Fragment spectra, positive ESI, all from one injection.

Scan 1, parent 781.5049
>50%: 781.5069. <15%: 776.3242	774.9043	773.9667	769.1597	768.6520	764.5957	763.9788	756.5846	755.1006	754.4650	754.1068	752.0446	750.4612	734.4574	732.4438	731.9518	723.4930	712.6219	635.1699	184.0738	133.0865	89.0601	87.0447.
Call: Likely multiply charged ion. Another ion of the same compound would help confirm this. The spectrum may be mixed. tR 567 s. CE 15.

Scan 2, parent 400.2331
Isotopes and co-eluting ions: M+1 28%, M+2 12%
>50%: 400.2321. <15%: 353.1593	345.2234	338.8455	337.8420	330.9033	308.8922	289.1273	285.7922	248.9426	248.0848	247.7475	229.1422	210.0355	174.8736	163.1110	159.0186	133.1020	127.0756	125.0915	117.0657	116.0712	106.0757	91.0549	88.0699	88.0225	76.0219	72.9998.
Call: No annotation. tR 439 s. CE 15.

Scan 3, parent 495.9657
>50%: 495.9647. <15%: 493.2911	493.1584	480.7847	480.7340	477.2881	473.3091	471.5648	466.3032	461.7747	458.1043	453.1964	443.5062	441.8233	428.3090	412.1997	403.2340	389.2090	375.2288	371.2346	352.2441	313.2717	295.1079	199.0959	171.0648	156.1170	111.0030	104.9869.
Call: Likely multiply charged ion. Another ion of the same compound would help confirm this. The spectrum may be mixed. tR 491 s. CE 15.

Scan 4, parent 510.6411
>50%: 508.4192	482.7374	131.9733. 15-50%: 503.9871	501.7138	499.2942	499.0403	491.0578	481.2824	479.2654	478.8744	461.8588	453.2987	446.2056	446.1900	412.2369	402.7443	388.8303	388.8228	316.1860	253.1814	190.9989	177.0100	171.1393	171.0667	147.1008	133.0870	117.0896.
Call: Likely multiply charged ion. Another ion of the same compound would help confirm this. The spectrum may be mixed. tR 491 s. CE 15.

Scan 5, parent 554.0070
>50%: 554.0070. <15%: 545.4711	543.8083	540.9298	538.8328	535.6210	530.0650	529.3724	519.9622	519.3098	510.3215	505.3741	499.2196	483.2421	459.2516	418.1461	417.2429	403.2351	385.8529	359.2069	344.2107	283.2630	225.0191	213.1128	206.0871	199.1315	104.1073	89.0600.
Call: Likely multiply charged ion. Another ion of the same compound would help confirm this. The spectrum may be mixed. tR 516 s. CE 15.

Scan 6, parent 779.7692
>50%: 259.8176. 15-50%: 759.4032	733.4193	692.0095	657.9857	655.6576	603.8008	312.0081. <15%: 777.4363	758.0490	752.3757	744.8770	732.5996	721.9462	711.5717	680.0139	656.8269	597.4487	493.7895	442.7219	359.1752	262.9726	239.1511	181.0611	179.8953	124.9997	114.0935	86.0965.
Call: No annotation. The spectrum may be mixed. tR 436 s. CE 15.

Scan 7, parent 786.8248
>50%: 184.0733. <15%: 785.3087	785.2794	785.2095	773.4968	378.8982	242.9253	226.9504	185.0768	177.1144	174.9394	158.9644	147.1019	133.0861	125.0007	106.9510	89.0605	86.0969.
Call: No confident match or formula. The spectrum may be mixed. tR 807 s. CE 15.

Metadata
MS platform: Waters SYNAPT G2-S
